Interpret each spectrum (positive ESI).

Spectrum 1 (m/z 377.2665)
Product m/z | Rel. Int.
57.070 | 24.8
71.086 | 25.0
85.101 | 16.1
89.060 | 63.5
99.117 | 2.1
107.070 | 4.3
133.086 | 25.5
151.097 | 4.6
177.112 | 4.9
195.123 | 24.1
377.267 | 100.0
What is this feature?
Probably MG 18:2, C21H38O4, as [M+Na]+. Another ion of the same compound would help confirm this. It comes off at 362 s.

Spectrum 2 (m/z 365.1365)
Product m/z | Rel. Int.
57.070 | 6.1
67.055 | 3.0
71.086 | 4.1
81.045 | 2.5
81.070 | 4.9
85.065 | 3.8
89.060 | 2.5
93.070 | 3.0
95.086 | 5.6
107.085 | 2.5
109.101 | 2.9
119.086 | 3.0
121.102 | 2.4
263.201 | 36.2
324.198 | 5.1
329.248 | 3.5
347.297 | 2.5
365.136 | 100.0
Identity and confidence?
Tentative composition C20H22NaO5+. This scan alone may not settle the call. It comes off at 371 s.

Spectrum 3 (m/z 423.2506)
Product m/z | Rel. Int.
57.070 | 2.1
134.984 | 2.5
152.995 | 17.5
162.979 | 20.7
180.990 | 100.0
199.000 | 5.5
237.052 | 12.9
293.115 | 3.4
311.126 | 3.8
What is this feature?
Peaks explained: 237.052 C8H14O6P+, 199.000 C4H8O7P+, 180.990 C4H6O6P+, 162.979 C4H4O5P+, 152.995 C3H6O5P+. Likely dibutyl 2-dibutoxyphosphorylbutanedioate, CCCCOC(=O)CC(C(=O)OCCCC)P(=O)(OCCCC)OCCCC (C20H39O7P, [M+H]+). It comes off at 357 s.
Structure candidates for C20H39O7P [M+H]+, most likely first: dibutyl 2-dibutoxyphosphorylbutanedioate, CCCCOC(=O)CC(C(=O)OCCCC)P(=O)(OCCCC)OCCCC 75% | other 25%

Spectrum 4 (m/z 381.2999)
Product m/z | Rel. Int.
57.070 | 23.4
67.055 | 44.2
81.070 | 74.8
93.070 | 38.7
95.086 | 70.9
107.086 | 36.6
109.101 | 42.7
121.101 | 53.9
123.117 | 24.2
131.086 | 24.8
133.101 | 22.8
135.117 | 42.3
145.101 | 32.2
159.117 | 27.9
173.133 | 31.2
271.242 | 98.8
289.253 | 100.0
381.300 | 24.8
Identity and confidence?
Likely formula C23H40O4 ([M+H]+, ion C23H41O4+). Likely class: Glycerolipids. It comes off at 374 s.

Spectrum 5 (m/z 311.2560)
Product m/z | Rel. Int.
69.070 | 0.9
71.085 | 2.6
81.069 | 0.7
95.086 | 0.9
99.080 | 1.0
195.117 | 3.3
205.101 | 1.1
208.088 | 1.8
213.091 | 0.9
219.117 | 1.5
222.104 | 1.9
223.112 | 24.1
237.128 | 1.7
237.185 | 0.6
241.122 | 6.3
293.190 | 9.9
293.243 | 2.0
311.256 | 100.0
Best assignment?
The ion is C17H36NaO3+. Another ion of the same compound would help confirm this. It comes off at 367 s.

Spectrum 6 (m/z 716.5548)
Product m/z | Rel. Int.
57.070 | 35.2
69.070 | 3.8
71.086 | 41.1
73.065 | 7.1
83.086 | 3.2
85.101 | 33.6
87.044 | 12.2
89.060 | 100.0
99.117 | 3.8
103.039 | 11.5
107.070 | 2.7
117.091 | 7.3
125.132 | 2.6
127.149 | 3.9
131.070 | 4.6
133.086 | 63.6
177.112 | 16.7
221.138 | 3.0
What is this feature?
[M+NH4]+ of C36H74O12; a weak lead is CCCCCCCCCCCCCCOCCOCCOCCOCCOCCOCCOCCOCCOCCOCCOCCO or something close to it. Likely class: Organooxygen compounds. It comes off at 358 s.
Structure candidates for C36H74O12 [M+NH4]+, most likely first: CCCCCCCCCCCCCCOCCOCCOCCOCCOCCOCCOCCOCCOCCOCCOCCO 56% | other 44%

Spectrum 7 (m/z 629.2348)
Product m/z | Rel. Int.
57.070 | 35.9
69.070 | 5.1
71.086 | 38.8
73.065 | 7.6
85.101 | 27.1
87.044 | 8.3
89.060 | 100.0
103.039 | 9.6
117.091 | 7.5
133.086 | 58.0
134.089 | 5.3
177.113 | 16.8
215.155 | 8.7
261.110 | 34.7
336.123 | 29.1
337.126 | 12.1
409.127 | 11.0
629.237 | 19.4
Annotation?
By mass alone: 133.086 C6H13O3+, 89.060 C4H9O2+, 71.086 C5H11+. It comes off at 368 s.

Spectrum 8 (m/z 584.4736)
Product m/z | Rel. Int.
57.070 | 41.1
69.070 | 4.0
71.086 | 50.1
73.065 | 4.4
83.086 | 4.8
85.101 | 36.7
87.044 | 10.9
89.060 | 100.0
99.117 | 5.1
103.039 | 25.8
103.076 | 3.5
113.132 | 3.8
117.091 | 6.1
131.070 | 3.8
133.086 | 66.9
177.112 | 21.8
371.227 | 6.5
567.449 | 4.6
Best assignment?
[M+NH4]+ of C30H62O9; a weak lead is CCCCCCCCCCCCCCOCCOCCOCCOCCOCCOCCOCCOCCO or something close to it. Likely class: Organooxygen compounds. It comes off at 358 s.
Structure candidates for C30H62O9 [M+NH4]+, most likely first: CCCCCCCCCCCCCCOCCOCCOCCOCCOCCOCCOCCOCCO 51% | other 49%

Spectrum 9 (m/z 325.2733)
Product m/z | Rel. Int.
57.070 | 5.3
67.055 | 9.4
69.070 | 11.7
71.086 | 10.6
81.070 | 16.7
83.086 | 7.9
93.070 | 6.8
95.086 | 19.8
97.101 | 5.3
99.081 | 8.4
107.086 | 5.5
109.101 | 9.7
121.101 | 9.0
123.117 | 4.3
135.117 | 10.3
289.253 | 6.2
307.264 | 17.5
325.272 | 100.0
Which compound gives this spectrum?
Precursor loses H2O to 307.264, 2 H2O to 289.253. By mass alone: 95.086 C7H11+, 81.070 C6H9+, 69.070 C5H9+. It comes off at 368 s.

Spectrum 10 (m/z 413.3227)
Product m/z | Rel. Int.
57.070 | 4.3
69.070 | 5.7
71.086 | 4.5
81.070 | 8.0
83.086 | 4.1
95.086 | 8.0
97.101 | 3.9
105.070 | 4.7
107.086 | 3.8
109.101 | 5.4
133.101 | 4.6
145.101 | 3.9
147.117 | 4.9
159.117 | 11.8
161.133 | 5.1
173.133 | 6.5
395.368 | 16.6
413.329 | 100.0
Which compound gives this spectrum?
By mass alone: 159.117 C12H15+, 95.086 C7H11+, 81.070 C6H9+. It comes off at 364 s.

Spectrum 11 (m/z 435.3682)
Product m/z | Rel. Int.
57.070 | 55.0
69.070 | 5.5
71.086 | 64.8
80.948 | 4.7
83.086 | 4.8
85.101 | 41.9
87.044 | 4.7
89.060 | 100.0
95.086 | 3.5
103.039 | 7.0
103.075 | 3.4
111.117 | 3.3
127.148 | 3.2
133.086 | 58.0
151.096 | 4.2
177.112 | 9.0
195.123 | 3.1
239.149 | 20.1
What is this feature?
Fragment formulas: 85.101 C6H13+, 71.086 C5H11+, 57.070 C4H9+. [M+H]+ of C24H50O6; a weak lead is CCCCCCCCCCCCCCOCCOCCOCCOCCOCCO or something close to it. Likely class: Organooxygen compounds. It comes off at 364 s.
Structure candidates for C24H50O6 [M+H]+, most likely first: CCCCCCCCCCCCCCOCCOCCOCCOCCOCCO 53% | other 47%

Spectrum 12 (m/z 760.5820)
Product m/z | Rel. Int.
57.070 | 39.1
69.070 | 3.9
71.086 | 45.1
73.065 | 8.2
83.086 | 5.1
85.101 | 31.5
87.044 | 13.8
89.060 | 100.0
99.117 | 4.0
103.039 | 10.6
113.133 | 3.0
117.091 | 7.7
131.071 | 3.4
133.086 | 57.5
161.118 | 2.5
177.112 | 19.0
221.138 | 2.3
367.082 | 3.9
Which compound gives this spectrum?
Main product ions: 133.086 C6H13O3+, 89.060 C4H9O2+. [M+NH4]+ of C38H78O13; a weak lead is CCCCCCCCCCCCCCOCCOCCOCCOCCOCCOCCOCCOCCOCCOCCOCCOCCO or something close to it. Likely class: Organooxygen compounds. It comes off at 356 s.
Structure candidates for C38H78O13 [M+NH4]+, most likely first: CCCCCCCCCCCCCCOCCOCCOCCOCCOCCOCCOCCOCCOCCOCCOCCOCCO 53% | other 47%

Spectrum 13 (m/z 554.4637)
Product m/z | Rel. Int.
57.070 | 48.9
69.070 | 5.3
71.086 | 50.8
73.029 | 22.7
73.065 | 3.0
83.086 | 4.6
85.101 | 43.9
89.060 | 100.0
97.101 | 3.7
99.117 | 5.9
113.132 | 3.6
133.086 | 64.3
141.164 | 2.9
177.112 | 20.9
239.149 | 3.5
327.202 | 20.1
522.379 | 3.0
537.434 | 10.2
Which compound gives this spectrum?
Fragments: 85.101 C6H13+, 73.029 C3H5O2+, 71.086 C5H11+, 57.070 C4H9+. [M+NH4]+ of C29H60O8; a weak lead is CCCCCCCCCCCCCCCOCCOCCOCCOCCOCCOCCOCCO or something close to it. Likely class: Organooxygen compounds. It comes off at 375 s.
Structure candidates for C29H60O8 [M+NH4]+, most likely first: CCCCCCCCCCCCCCCOCCOCCOCCOCCOCCOCCOCCO 64% | other 36%

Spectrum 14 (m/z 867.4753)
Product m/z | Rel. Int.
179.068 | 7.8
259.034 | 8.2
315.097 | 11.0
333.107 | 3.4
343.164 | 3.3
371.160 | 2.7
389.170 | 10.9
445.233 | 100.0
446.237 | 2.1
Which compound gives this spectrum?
Peaks explained: 445.233 C20H39NaO7P+, 389.170 C16H31NaO7P+, 315.097 C12H21NaO6P+, 259.034 C8H13NaO6P+, 179.068 C8H12NaO3+. Tentative composition C40H78NaO14P2+. It comes off at 357 s.

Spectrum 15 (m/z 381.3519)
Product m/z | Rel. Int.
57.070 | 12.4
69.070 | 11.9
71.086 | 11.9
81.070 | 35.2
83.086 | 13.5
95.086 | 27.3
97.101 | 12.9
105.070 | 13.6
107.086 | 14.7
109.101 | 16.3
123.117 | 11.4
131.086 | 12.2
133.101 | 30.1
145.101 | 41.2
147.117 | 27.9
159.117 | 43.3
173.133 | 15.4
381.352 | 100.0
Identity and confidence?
Fragment formulas: 159.117 C12H15+, 145.101 C11H13+, 81.070 C6H9+. Likely formula C28H48O2 ([M+H-2H2O]+, ion C28H45+). Likely class: Steroids and steroid derivatives. It comes off at 367 s.

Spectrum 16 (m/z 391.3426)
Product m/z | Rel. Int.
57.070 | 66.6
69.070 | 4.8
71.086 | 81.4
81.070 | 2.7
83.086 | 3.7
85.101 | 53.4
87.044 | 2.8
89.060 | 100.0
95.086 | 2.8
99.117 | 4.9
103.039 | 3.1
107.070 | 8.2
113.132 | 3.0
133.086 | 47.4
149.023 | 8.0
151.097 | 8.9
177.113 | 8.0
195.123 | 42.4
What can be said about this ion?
[M+H]+ of C22H46O5; a weak lead is 2-[2-[2-(2-tetradecoxyethoxy)ethoxy]ethoxy]ethanol, CCCCCCCCCCCCCCOCCOCCOCCOCCO or something close to it. Likely class: Organooxygen compounds. It comes off at 365 s.
Structure candidates for C22H46O5 [M+H]+, most likely first: 2-[2-[2-(2-tetradecoxyethoxy)ethoxy]ethoxy]ethanol, CCCCCCCCCCCCCCOCCOCCOCCOCCO 64% | other 36%

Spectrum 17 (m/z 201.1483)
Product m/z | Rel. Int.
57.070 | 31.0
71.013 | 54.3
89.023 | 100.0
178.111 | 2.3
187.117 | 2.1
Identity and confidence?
Assigned ions: 89.023 C3H5O3+, 71.013 C3H3O2+, 57.070 C4H9+. Likely formula C11H20O3 ([M+H]+, ion C11H21O3+). It comes off at 356 s.
Structure candidates for C11H20O3 [M+H]+, most likely first: octyl 3-oxopropanoate, CCCCCCCCOC(=O)CC=O 11% | butyl 3-butoxyprop-2-enoate, CCCCOC=CC(=O)OCCCC 9% | other 80%

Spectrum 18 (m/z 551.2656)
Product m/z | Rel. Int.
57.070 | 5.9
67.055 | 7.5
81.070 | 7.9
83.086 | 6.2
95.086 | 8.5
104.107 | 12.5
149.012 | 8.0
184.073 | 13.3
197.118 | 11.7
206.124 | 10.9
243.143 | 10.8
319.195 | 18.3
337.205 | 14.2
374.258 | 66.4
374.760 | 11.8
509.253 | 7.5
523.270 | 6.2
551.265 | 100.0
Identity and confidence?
By mass alone: 104.107 C5H14NO+, 95.086 C7H11+, 81.070 C6H9+. It comes off at 371 s.

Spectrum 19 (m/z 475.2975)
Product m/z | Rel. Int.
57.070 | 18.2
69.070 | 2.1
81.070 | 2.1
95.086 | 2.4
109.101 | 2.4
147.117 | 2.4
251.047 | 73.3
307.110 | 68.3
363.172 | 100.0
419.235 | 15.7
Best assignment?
Main product ions: 363.172 C20H28O4P+, 307.110 C16H20O4P+, 251.047 C12H12O4P+. [M+H]+ of C28H43O4P; best candidate, uncertain: bis(2,4-ditert-butylphenyl) hydrogen phosphate, CC(C)(C)c1ccc(OP(=O)(O)Oc2ccc(C(C)(C)C)cc2C(C)(C)C)c(C(C)(C)C)c1. It comes off at 372 s.
Structure candidates for C28H43O4P [M+H]+, most likely first: bis(2,4-ditert-butylphenyl) hydrogen phosphate, CC(C)(C)c1ccc(OP(=O)(O)Oc2ccc(C(C)(C)C)cc2C(C)(C)C)c(C(C)(C)C)c1 58% | other 42%

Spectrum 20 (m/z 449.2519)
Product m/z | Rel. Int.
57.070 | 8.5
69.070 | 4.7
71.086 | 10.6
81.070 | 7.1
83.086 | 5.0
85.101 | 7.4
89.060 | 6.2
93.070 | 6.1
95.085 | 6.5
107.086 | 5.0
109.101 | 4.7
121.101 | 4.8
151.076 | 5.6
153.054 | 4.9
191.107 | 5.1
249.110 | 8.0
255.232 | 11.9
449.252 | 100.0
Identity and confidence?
Tentative composition C23H38NaO7+. Another ion of the same compound would help confirm this. It comes off at 370 s.

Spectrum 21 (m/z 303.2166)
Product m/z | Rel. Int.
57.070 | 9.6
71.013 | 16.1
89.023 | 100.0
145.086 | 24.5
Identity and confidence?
[M+H]+ of C16H30O5; best candidate, uncertain: dibutyl 2-butoxybutanedioate, CCCCOC(=O)CC(OCCCC)C(=O)OCCCC. It comes off at 355 s.
Structure candidates for C16H30O5 [M+H]+, most likely first: dibutyl 2-butoxybutanedioate, CCCCOC(=O)CC(OCCCC)C(=O)OCCCC 60% | bis(2-methylpropyl) 2-(2-methylpropoxy)butanedioate, CC(C)COC(=O)CC(OCC(C)C)C(=O)OCC(C)C 9% | other 31%

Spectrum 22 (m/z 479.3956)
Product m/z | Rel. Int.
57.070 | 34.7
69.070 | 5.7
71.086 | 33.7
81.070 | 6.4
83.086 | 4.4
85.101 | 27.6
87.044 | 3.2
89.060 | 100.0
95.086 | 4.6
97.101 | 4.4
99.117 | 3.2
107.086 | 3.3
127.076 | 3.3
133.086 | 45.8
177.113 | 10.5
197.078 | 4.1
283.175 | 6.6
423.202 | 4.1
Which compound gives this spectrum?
[M+H]+ of C26H54O7; a weak lead is 3,6,9,12,15,18-Hexaoxadotriacontan-1-ol, CCCCCCCCCCCCCCOCCOCCOCCOCCOCCOCCO or something close to it. Likely class: Organooxygen compounds. It comes off at 369 s.
Structure candidates for C26H54O7 [M+H]+, most likely first: 3,6,9,12,15,18-Hexaoxadotriacontan-1-ol, CCCCCCCCCCCCCCOCCOCCOCCOCCOCCOCCO 65% | other 35%

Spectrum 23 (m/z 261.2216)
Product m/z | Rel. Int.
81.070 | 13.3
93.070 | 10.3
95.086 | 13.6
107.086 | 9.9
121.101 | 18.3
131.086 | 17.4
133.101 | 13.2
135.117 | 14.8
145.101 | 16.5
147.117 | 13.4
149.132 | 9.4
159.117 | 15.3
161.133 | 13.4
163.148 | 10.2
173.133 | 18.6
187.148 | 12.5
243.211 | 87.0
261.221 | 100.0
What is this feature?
Tentatively the lipid FA 18:3 (C18H30O2, [M+H-H2O]+). It comes off at 369 s.

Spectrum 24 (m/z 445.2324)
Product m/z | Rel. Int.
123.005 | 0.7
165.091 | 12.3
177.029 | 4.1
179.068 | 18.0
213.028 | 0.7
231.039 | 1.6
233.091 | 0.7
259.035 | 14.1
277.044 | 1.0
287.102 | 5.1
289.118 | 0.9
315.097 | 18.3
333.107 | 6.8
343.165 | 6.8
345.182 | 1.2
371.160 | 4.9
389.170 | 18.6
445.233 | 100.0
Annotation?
[M+Na]+ of C20H39O7P; best candidate, uncertain: dibutyl 2-dibutoxyphosphorylbutanedioate, CCCCOC(=O)CC(C(=O)OCCCC)P(=O)(OCCCC)OCCCC. It comes off at 356 s.
Structure candidates for C20H39O7P [M+Na]+, most likely first: dibutyl 2-dibutoxyphosphorylbutanedioate, CCCCOC(=O)CC(C(=O)OCCCC)P(=O)(OCCCC)OCCCC 54% | CC(C)COC(=O)CC(C(=O)OCC(C)C)P(=O)(OCC(C)C)OCC(C)C (in silico) 6% | other 40%

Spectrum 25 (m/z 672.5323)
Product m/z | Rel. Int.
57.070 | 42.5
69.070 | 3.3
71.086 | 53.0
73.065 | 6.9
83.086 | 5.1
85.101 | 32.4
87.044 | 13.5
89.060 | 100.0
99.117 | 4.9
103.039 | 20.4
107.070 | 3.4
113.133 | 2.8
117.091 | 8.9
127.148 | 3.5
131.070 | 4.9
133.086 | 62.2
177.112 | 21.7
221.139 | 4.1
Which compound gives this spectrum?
By mass alone: 133.086 C6H13O3+, 89.060 C4H9O2+, 71.086 C5H11+. It comes off at 357 s.

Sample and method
Species: Homo sapiens
Mass spectrometer: Q Exactive
Preparation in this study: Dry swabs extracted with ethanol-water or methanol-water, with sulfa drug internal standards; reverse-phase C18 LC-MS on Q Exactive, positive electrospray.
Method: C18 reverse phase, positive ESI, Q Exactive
Extract: ethanol-water (9:1)
Clinical group: Staphylococcus aureus device infection
Material: feces swab
Time: day 3
Treatment: bacteriophage therapy with antibiotics
Title: Bacteriophage
